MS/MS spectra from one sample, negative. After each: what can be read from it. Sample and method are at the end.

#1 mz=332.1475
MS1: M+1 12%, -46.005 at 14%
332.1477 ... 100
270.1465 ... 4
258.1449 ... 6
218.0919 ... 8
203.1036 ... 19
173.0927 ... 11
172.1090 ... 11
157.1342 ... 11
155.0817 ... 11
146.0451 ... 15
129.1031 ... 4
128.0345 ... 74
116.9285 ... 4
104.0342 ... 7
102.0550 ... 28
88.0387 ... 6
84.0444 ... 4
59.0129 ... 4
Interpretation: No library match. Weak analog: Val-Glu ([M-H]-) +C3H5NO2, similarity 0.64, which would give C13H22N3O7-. Formula candidates: C14H18N7O3-, score 0.18. Neutral losses: C5H7NO3 to 203.1036. By mass alone: 157.1342 C8H17N2O-, 129.1031 C6H13N2O-, 128.0345 C5H6NO3-, 104.0342 C3H6NO3-, 102.0550 C4H8NO2-, 88.0387 C3H6NO2-, 59.0129 C2H3O2-. RT 1.2 min. Collision energy 40.

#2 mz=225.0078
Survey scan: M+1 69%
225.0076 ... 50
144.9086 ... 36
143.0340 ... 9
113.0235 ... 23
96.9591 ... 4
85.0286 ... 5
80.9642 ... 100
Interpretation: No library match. Formula: undetermined. By mass alone: 113.0235 C5H5O3-, 85.0286 C4H5O2-. Possible markers: 113.0235 (hexuronic acid or hexose fragment). RT 1.2 min. Collision energy 40.

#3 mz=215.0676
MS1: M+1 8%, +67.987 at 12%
215.0659 ... 66 [C8H11N2O5- (precursor)]
185.0564 ... 100 [C7H9N2O4- loss of CH2O]
171.0765 ... 30 [C7H11N2O3- loss of CO2]
171.0417 ... 5
153.0664 ... 48 [C7H9N2O2- loss of CH2O3]
141.0663 ... 65 [C6H9N2O2- loss of C2H2O3]
128.0344 ... 17 [C5H6NO3- loss of C3H5NO2]
126.0556 ... 5 [C6H8NO2- loss of C2H3NO3]
117.0189 ... 6 [C4H5O4- loss of C4H6N2O]
114.9338 ... 6
113.0349 ... 5 [C4H5N2O2- loss of C4H6O3]
100.9329 ... 7
86.0241 ... 6 [C3H4NO2- loss of C5H7NO3]
85.0394 ... 11 [C3H5N2O- loss of C5H6O4]
84.0444 ... 6 [C4H6NO- loss of C4H5NO4]
82.0290 ... 25 [C4H4NO- loss of C4H7NO4]
78.9582 ... 12
59.0131 ... 6 [C2H3O2- loss of C6H8N2O3]
Interpretation: Likely O=C1CCC(C(=O)NC(CO)C(=O)O)N1 or a close isomer (C8H12N2O5, [M-H]-). Estimated probability 0.71. RT 1.2 min. Collision energy 40.
Candidates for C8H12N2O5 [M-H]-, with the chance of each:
71% O=C1CCC(C(=O)NC(CO)C(=O)O)N1
29% something else

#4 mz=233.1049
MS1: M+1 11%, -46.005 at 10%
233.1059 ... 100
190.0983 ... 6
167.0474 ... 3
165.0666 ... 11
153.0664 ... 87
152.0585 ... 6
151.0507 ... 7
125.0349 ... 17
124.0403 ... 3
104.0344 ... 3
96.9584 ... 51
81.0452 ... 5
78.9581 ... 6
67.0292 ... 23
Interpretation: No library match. Formula: undetermined. By mass alone: 81.0452 C4H5N2-, 67.0292 C3H3N2-. RT 1.2 min. Collision energy 40.

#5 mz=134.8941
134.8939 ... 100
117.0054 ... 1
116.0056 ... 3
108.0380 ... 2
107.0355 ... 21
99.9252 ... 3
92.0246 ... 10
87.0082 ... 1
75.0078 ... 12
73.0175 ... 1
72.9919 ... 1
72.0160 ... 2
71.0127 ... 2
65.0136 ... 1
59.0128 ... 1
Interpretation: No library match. Formula: undetermined. The spectrum may be mixed. RT 1.2 min. Collision energy 40.

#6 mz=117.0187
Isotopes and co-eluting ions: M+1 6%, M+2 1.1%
117.0185 ... 28 [C4H5O4- (precursor)]
99.9249 ... 29
99.0079 ... 10 [C4H3O3- loss of H2O]
73.0285 ... 100 [C3H5O2- loss of CO2]
Interpretation: [M-H]- of C4H6O4; best candidate, uncertain: Succinic acid, O=C(O)CCC(=O)O. Estimated probability 0.65. RT 1.2 min. Collision energy 40.
Candidates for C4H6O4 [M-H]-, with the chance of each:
65% Succinic acid, O=C(O)CCC(=O)O
35% something else

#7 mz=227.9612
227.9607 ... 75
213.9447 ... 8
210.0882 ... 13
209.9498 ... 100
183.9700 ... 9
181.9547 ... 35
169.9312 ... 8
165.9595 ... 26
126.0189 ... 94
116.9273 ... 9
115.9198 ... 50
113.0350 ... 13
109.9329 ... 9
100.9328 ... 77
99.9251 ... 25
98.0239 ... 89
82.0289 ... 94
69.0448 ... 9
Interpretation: Likely inorganic or metal-containing ion. Estimated probability 0.80. RT 1.2 min. Collision energy 40.

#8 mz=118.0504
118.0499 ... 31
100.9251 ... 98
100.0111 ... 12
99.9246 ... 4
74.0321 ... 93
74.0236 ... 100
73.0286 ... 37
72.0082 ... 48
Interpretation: C4H8NO3-; most likely C4H9NO3 as [M-H]-. No structure assigned. The spectrum may be mixed. RT 1.2 min. Collision energy 40.

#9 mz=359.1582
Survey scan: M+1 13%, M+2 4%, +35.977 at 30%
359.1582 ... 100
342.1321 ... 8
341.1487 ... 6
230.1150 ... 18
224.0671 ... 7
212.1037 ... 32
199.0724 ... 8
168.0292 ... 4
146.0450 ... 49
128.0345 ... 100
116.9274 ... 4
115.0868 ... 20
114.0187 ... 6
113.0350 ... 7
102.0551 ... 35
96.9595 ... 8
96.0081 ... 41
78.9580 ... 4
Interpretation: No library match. Formula candidates: C12H28N2O8P-, score 0.52; C19H23N2O5-, score 0.39. If C12H28N2O8P-: peaks explained: 342.1321 C12H25NO8P-, 230.1150 C7H21NO5P-, 224.0671 C7H15NO5P-, 212.1037 C7H19NO4P-, 199.0724 C6H16O5P-, 146.0450 C5H8NO4-, 128.0345 C5H6NO3-, 115.0868 C5H11N2O-, 114.0187 C4H4NO3-, 102.0551 C4H8NO2-, 96.0081 C4H2NO2-, 78.9580 O3P-. Neutral losses: C5H7NO3 to 230.1150. RT 1.2 min. Collision energy 40.

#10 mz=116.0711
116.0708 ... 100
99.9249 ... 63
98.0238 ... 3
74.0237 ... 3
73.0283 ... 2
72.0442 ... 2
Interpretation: Ion formula C5H10NO2-; adduct and structure open. The spectrum may be mixed. RT 1.2 min. Collision energy 40.

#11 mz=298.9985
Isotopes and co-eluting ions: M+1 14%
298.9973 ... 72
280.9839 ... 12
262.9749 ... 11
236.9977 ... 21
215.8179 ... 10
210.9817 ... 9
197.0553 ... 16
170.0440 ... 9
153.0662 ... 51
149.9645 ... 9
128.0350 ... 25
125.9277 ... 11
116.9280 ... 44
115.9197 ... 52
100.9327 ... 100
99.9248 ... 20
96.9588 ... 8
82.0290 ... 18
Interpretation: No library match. Formula: undetermined. Neutral losses: 2 H2O to 262.9749. By mass alone: 82.0290 C4H4NO-. RT 1.2 min. Collision energy 40.

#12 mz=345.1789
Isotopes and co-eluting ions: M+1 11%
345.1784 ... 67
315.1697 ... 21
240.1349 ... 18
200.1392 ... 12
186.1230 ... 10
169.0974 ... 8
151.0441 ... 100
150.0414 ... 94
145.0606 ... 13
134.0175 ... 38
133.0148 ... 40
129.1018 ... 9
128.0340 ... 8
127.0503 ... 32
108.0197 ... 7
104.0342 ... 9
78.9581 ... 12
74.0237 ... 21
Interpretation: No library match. Formula: undetermined. By mass alone: 128.0340 C5H6NO3-, 104.0342 C3H6NO3-, 74.0237 C2H4NO2-. Possible markers: 74.0237 (glycinate). RT 1.2 min. Collision energy 40.

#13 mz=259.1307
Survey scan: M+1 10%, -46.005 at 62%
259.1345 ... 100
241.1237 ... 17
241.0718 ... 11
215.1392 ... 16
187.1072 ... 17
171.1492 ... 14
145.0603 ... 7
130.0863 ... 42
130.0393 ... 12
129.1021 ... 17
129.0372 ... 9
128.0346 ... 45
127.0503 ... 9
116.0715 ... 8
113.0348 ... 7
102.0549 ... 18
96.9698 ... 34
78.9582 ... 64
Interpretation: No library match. Formula: undetermined. Neutral losses: CO2 to 215.1392, C5H7NO3 to 130.0863. By mass alone: 128.0346 C5H6NO3-, 116.0715 C5H10NO2-, 102.0549 C4H8NO2-. RT 1.2 min. Collision energy 40.

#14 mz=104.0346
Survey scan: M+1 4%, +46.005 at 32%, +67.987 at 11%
104.0344 ... 51 [C3H6NO3- (precursor)]
74.0238 ... 100 [C2H4NO2- loss of CH2O]
72.0082 ... 47 [C2H2NO2- loss of CH4O]
Interpretation: C3H6NO3-; most likely C3H7NO3 as [M-H]-. No structure assigned. A better scan would help confirm this. Estimated probability 0.91. RT 1.3 min. Collision energy 40.
Candidates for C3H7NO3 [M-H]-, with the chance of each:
43% SERINE, NC(CO)C(=O)O
13% 2,3-dihydroxypropanamide, NC(=O)C(O)CO
44% something else

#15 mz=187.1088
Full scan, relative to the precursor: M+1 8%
187.1079 ... 100 [C8H15N2O3- (precursor)]
145.0598 ... 2 [C5H9N2O3- loss of C3H6]
143.1183 ... 45 [C7H15N2O- loss of CO2]
143.0348 ... 4
126.0917 ... 6 [C7H12NO- loss of CH3NO2]
125.0963 ... 19
125.0234 ... 27
119.0343 ... 2
116.0707 ... 5 [C5H10NO2- loss of C3H5NO]
101.0711 ... 17 [C4H9N2O- loss of C4H6O2]
99.0442 ... 8 [C5H7O2- loss of C3H8N2O]
98.0233 ... 3 [C4H4NO2- loss of C4H11NO]
97.0644 ... 2 [C6H9O- loss of C2H6N2O2]
88.0394 ... 33 [C3H6NO2- loss of C5H9NO]
80.9642 ... 21
78.9582 ... 3
74.0237 ... 24 [C2H4NO2- loss of C6H11NO]
58.0287 ... 5 [C2H4NO- loss of C6H11NO2]
Interpretation: C8H15N2O3-; most likely C8H16N2O3 as [M-H]-. No structure assigned. Class: Carboxylic acids and derivatives. A better scan would help confirm this. Estimated probability 0.92. RT 1.3 min. Collision energy 40.

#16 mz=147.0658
147.0663 ... 12 [C6H11O4- (precursor)]
129.0372 ... 42
129.0173 ... 100
103.0574 ... 69
103.0383 ... 44 [C4H7O3- loss of C2H4O]
102.0552 ... 18
101.0589 ... 6 [C5H9O2- loss of CH2O2]
101.0238 ... 25 [C4H5O3- loss of C2H6O]
89.0237 ... 22 [C3H5O3- loss of C3H6O]
87.0079 ... 94 [C3H3O3- loss of C3H8O]
85.0286 ... 89 [C4H5O2- loss of C2H6O2]
75.0078 ... 30 [C2H3O3- loss of C4H8O]
71.0494 ... 9 [C4H7O- loss of C2H4O3]
59.0129 ... 26 [C2H3O2- loss of C4H8O2]
57.0337 ... 37 [C3H5O- loss of C3H6O3]
Interpretation: Ion formula C6H11O4-; adduct and structure open. Estimated probability 0.90. The spectrum may be mixed. RT 1.3 min. Collision energy 40.

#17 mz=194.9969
194.9973 ... 10 [C5H7O6S- (precursor)]
177.0400 ... 7
159.0296 ... 4
129.0185 ... 57 [C5H5O4- loss of H2O2S]
99.0079 ... 26 [C4H3O3- loss of CH4O3S]
96.9694 ... 5
96.9589 ... 8 [HO4S- loss of C5H6O2]
89.0234 ... 4 [C3H5O3- loss of C2H2O3S]
87.0079 ... 17 [C3H3O3- loss of C2H4O3S]
85.0285 ... 8 [C4H5O2- loss of CH2O4S]
80.9643 ... 21 [HO3S- loss of C5H6O3]
75.0078 ... 100 [C2H3O3- loss of C3H4O3S]
72.9922 ... 5 [C2HO3- loss of C3H6O3S]
71.0128 ... 11 [C3H3O2- loss of C2H4O4S]
59.0129 ... 22 [C2H3O2- loss of C3H4O4S]
57.0336 ... 8 [C3H5O- loss of C2H2O5S]
Interpretation: C5H7O6S-; most likely C5H8O6S as [M-H]-. No structure assigned. Estimated probability 0.86. The spectrum may be mixed. RT 1.3 min. Collision energy 40.

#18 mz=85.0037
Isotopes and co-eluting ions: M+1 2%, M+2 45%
85.0035 ... 100 [C2HN2O2- (precursor)]
57.9925 ... 4 [CNO2- loss of HCN]
55.0180 ... 1
Interpretation: C2HN2O2-; most likely C2H2N2O2 as [M-H]-. No structure assigned. A better scan would help confirm this. Estimated probability 0.92. RT 1.3 min. Collision energy 40.
Candidates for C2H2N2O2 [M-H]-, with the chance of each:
13% 1-cyano-N-hydroxyformamide, N#CC(=O)NO
6% 1,2,4-oxadiazol-3-one, O=c1nco[nH]1
3% 1,2,5-oxadiazol-3-one, Oc1cnon1 (in silico)
78% something else

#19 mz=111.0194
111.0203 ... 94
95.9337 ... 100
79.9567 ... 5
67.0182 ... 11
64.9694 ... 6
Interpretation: Likely inorganic or metal-containing ion. Estimated probability 0.80. The spectrum may be mixed. RT 1.3 min. Collision energy 40.

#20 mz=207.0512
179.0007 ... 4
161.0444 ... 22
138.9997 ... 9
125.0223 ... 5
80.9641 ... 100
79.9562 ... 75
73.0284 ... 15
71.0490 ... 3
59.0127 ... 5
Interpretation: Ion formula C7H11O7-; adduct and structure open. Some main peaks are unassigned, so the spectrum may be mixed. The spectrum may be mixed. RT 1.3 min. Collision energy 40.

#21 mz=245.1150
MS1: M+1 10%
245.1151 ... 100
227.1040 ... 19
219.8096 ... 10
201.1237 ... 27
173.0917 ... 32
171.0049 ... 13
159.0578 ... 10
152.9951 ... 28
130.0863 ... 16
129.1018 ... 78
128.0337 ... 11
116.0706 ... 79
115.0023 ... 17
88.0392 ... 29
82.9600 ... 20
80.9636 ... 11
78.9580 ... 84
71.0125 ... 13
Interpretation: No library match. Formula: undetermined. Neutral losses: H2O to 227.1040, CO2 to 201.1237, C5H7NO3 to 116.0706. By mass alone: 116.0706 C5H10NO2-, 115.0023 C4H3O4-, 88.0392 C3H6NO2-, 71.0125 C3H3O2-. RT 1.3 min. Collision energy 40.

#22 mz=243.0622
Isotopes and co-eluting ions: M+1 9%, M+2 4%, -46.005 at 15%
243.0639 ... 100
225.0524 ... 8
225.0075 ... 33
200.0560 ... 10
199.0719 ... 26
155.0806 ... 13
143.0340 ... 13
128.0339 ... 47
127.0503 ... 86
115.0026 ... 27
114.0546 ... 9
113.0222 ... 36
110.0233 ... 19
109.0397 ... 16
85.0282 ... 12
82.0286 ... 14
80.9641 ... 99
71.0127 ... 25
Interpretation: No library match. Formula: undetermined. Neutral losses: HNCO to 200.0560, CO2 to 199.0719. By mass alone: 128.0339 C5H6NO3-, 115.0026 C4H3O4-, 71.0127 C3H3O2-. RT 1.3 min. Collision energy 40.

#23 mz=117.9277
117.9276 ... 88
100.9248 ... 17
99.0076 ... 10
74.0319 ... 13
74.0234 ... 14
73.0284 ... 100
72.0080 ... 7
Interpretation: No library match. Formula: undetermined. The spectrum may be mixed. RT 1.3 min. Collision energy 40.

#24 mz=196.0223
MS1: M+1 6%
130.0216 ... 14
128.0342 ... 100 [C5H6NO3- loss of CHNaO2]
100.0112 ... 5
80.9643 ... 10
76.0111 ... 10
75.0077 ... 19 [C2H3O3- loss of C4H4NNaO2]
59.0128 ... 4
Interpretation: [M-H+HCOONa]- of C5H7NO3, probably Pyroglutamic acid, O=C1CCC(C(=O)O)N1. Class: Carboxylic acids and derivatives. This ion alone may not settle the call. Estimated probability 0.82. RT 1.3 min. Collision energy 40.

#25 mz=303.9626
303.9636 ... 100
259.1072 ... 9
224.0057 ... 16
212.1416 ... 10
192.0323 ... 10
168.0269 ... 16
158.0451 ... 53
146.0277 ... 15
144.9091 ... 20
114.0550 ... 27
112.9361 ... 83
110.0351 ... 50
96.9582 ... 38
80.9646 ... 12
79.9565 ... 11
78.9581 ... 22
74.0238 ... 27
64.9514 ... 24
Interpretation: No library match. Formula: undetermined. By mass alone: 74.0238 C2H4NO2-. Possible markers: 74.0238 (glycinate). The spectrum may be mixed. RT 1.3 min. Collision energy 40.
